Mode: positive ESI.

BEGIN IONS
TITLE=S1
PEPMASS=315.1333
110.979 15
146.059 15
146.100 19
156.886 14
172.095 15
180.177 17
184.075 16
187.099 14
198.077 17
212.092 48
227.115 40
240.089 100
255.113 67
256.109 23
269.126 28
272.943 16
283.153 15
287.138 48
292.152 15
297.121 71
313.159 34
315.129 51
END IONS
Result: Mass differences fit H2O to 297.121, CO to 287.138, CH2O2 to 269.126, C2H4O2 to 255.113. Tentative formulas, best first: C17H19N2O4+ (score 0.67, explains 68%). Top candidate: [M+H]+ of C17H18N2O4. Assuming C17H19N2O4+: fragments: 297.121 C17H17N2O3+, 287.138 C16H19N2O3+, 269.126 C16H17N2O2+, 255.113 C15H15N2O2+, 212.092 C10H14NO4+, 198.077 C9H12NO4+, 184.075 C12H10NO+, 172.095 C8H14NO3+, 146.059 C9H8NO+. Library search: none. Observed at 363 s.

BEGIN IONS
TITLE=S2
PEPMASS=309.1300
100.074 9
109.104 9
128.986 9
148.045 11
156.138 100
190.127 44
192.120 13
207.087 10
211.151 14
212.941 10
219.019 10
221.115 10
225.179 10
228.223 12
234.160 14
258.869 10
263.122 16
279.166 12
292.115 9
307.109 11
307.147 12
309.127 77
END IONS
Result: Mass differences fit CH2O2 to 263.122, H3PO4 to 211.151. Tentative formulas, best first: C15H21N2O3S+ (score 0.10, explains 48%). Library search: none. Observed at 341 s.

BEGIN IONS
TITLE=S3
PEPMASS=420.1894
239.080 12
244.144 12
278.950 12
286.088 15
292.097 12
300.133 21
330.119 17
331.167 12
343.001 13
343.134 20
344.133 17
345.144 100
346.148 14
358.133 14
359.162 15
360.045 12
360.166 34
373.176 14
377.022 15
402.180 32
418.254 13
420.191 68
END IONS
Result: Mass differences fit C2H4O2 to 360.166. Formula: undetermined. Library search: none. Observed at 427 s.

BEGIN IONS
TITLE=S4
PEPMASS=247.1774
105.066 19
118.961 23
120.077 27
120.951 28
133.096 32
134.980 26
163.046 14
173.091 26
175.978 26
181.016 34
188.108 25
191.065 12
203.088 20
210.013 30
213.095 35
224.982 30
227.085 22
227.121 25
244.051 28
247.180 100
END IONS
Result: Best ion formula, uncertain: C13H24N2NaO+. Another ion of the same compound would help confirm this. Much of the strong signal is not assigned to this ion. Observed at 402 s.

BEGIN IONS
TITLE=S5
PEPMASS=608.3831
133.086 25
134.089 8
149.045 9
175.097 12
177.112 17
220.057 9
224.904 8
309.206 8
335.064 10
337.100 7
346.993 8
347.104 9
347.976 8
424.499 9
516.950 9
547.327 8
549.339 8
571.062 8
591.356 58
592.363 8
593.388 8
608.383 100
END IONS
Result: Mass differences fit NH3 to 591.356. Tentative formulas, best first: C33H54NO9+ (score 0.40, explains 57%). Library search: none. Observed at 244 s.

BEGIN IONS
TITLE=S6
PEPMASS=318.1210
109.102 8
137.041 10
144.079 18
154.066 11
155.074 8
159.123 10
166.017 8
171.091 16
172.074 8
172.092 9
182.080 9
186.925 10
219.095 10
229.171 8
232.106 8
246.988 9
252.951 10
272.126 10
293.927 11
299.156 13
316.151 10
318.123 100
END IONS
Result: Fragments with one fitting formula: 109.102 C8H13+. Formula: undetermined. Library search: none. Observed at 270 s.

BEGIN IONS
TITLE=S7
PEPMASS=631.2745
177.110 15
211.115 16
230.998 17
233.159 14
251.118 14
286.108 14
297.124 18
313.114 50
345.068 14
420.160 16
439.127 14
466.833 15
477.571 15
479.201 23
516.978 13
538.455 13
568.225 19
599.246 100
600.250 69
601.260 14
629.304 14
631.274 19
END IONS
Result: Mass differences fit CH2O to 601.260, CH4O to 599.246. Formula: undetermined. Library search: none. Observed at 351 s.

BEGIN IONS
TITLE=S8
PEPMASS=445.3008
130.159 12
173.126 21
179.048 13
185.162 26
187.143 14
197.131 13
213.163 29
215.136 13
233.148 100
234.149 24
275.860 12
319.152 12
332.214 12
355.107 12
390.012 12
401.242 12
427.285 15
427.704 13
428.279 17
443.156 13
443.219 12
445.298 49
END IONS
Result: Mass differences fit H2O to 427.285. Fragments with one fitting formula: 130.159 C8H20N+. Formula: undetermined. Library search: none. Observed at 237 s.

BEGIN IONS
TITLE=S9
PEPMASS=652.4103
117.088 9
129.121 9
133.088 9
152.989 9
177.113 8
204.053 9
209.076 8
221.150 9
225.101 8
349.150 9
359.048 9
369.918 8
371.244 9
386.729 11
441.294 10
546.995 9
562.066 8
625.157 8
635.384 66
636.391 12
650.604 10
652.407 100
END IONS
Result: Best ion formula, uncertain: C35H58NO10+. This spectrum alone may not be enough to confirm it. Estimated probability 0.60. Observed at 251 s.
Possible structures for C35H57NO10 [M+H]+ (probability): CC(=O)OC1CC(CO)CNC12OC1CC3C4CCC5CC(OC6OC(CO)C(O)C(O)C6O)CCC5(C)C4CCC3(C)C1C2C (in silico): 11%; other: 89%
Peak formulas, by exact mass: 652.407 C35H58NO10+ (precursor); 635.384 C35H55O10+ (loss of NH3); 371.244 C20H35O6+; 349.150 C15H25O9+

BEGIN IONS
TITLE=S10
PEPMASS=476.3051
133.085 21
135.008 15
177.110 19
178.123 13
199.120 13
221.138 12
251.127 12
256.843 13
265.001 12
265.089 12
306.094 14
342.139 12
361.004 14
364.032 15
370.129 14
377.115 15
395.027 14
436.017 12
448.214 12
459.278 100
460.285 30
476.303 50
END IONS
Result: Mass differences fit NH3 to 459.278. Tentative formulas, best first: C27H42NO6+ (score 0.33, explains 56%); C24H46NO6S+ (score 0.13, explains 51%). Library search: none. Observed at 217 s.

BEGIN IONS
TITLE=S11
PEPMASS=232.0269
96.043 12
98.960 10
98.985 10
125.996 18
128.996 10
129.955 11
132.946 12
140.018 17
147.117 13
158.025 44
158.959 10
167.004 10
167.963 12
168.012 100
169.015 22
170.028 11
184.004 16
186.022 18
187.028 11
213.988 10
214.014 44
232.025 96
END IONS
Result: Mass differences fit H2O to 214.014, CH2O2 to 186.022, CH2O2 + H2O to 168.012, C2H2O3 to 158.025. Tentative formulas, best first: C8H10NO5S+ (score 0.48, explains 64%). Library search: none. Observed at 33 s.

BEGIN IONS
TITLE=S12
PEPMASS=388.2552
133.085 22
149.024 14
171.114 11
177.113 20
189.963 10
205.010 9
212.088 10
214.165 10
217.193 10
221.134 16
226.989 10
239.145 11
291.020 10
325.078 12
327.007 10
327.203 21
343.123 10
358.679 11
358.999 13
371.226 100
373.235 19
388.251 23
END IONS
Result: Mass differences fit NH3 to 371.226. Formula: undetermined. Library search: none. Observed at 191 s.

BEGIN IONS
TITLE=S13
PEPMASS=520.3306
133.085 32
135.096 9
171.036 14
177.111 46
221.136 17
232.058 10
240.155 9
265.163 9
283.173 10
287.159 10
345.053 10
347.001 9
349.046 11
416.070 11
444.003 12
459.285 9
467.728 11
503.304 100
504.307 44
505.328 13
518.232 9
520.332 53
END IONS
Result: Mass differences fit NH3 to 503.304. Formula: undetermined. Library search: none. Observed at 227 s.

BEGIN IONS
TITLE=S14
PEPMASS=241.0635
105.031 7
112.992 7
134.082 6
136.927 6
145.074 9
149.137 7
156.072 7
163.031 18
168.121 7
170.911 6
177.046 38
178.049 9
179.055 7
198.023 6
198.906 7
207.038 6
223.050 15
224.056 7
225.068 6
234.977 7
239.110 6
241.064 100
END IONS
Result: Mass differences fit H2O to 223.050, CH2O2 + H2O to 177.046. Formula: undetermined. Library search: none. Observed at 46 s.

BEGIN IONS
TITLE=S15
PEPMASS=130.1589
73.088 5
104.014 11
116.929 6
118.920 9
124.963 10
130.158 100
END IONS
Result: Best ion formula, uncertain: C8H20N+. Observed at 159 s.

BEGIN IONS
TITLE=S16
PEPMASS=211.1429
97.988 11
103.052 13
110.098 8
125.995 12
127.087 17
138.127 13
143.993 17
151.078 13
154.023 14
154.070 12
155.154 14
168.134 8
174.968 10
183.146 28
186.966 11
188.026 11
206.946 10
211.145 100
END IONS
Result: Best ion formula, uncertain: C11H19N2O2+. Observed at 380 s.

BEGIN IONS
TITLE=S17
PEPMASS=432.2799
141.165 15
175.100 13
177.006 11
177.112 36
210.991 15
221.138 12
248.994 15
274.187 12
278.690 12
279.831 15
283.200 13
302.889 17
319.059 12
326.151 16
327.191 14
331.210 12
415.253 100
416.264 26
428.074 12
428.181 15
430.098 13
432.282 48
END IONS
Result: Mass differences fit NH3 to 415.253. Fragments with one fitting formula: 141.165 C10H21+. Formula: undetermined. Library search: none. Observed at 205 s.

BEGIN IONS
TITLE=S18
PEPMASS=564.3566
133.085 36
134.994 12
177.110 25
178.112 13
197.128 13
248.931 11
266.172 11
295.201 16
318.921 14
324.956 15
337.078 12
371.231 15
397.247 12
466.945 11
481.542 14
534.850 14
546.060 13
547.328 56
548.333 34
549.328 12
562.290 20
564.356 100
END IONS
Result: Mass differences fit NH3 to 547.328. Formula: undetermined. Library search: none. Observed at 235 s.

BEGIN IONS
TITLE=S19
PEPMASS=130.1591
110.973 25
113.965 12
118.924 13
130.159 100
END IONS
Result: Best ion formula, uncertain: C8H20N+. Observed at 220 s.

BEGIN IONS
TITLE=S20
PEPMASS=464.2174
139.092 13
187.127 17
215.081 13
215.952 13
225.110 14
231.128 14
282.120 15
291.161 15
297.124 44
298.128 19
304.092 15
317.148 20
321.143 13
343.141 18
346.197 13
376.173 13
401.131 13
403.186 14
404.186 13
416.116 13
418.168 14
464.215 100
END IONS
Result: Formula: undetermined. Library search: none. Observed at 327 s.

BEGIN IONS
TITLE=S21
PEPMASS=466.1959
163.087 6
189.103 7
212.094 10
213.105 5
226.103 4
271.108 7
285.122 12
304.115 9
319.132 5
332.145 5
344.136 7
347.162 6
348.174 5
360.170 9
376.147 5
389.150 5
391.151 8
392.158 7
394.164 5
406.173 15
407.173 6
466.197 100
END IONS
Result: Mass differences fit C2H4O2 to 406.173. Formula: undetermined. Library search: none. Observed at 371 s.

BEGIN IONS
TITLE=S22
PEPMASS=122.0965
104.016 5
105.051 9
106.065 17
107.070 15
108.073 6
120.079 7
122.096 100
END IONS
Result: Ion formula C8H12N+; adduct and structure open. This scan alone may not settle the call. Observed at 39 s.

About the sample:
Source: Streptococcus pneumoniae
Acquired on: maXis
Material: biofilm extract
Study: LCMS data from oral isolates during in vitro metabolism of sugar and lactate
Keywords: oral bacteria
